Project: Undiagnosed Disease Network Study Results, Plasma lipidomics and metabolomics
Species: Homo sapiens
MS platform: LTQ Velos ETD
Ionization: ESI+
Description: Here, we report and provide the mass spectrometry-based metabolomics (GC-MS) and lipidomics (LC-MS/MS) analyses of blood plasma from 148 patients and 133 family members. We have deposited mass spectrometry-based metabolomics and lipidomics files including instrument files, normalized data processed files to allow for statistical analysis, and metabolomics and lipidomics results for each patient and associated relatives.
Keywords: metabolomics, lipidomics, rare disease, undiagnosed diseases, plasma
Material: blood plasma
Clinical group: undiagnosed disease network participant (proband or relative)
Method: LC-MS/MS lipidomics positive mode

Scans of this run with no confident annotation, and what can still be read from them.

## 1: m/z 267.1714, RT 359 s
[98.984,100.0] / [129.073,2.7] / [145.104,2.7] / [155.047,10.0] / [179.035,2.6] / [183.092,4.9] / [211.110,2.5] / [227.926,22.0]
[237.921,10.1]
Tentative formulas, best first: C12H28O4P+ (score 0.51, explains 47%). The first would be C12H27O4P as [M+H]+. Assuming C12H28O4P+: assigned ions: 155.047 C4H12O4P+, 98.984 H4O4P+.

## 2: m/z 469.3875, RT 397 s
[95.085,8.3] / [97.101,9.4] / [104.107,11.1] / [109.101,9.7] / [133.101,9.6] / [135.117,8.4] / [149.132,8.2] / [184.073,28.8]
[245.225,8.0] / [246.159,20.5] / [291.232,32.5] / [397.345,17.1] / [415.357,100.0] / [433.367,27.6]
Ion formula probably C28H53O5+. (p = 0.71).
Peaks:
m/z 95.085 C7H11+
m/z 97.101 C7H13+
m/z 109.101 C8H13+
m/z 133.101 C10H13+
m/z 135.117 C10H15+
m/z 149.132 C11H17+
m/z 184.073 C9H12O4+•
m/z 415.357 C28H47O2+ loss of 3 H2O
m/z 433.367 C28H49O3+ loss of 2 H2O

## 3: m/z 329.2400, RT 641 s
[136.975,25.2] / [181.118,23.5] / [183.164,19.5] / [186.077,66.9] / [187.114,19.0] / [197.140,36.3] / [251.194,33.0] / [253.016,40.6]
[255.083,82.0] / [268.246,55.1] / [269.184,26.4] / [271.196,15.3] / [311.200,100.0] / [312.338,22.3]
Neutral losses: C6H6 to 251.194.

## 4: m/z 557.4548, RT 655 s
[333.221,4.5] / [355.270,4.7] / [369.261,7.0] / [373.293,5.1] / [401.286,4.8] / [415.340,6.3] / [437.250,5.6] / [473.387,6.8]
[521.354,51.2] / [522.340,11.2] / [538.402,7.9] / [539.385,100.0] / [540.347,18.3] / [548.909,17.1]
Ion formula probably C36H61O4+. Some main peaks are unassigned, so the spectrum may be mixed.

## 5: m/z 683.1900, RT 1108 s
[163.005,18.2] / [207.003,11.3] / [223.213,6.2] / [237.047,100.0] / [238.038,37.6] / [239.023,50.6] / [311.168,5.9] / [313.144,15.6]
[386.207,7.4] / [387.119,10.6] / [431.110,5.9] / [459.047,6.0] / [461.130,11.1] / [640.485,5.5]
No confident match or formula.

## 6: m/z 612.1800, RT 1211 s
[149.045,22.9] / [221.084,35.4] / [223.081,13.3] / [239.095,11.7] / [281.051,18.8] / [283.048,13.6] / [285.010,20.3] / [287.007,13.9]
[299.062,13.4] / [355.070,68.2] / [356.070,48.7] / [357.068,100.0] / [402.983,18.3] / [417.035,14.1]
Low-mass fragments fit 149.045 C5H9O5+.

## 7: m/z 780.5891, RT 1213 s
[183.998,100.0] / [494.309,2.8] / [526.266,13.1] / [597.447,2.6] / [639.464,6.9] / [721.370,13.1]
Ion formula probably C45H83NO7P+. A better scan would help confirm this. Some main peaks are unassigned, so the spectrum may be mixed.

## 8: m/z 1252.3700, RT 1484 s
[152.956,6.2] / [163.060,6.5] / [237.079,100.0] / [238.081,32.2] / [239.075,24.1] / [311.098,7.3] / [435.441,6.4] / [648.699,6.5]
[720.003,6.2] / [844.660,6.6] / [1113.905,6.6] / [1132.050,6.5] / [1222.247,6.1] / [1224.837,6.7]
Low-mass fragments fit 163.060 C6H11O5+.

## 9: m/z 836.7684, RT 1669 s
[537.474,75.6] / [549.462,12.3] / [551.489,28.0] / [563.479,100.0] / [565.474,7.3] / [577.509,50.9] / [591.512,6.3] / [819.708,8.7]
The ion is C52H102NO6+. A better scan would help confirm this.

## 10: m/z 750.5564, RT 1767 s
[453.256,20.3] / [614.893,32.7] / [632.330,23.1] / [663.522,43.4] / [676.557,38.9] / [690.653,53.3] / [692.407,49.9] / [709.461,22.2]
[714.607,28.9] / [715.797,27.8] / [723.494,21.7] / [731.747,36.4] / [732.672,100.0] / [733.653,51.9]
Neutral losses: C2H2O3 to 676.557.
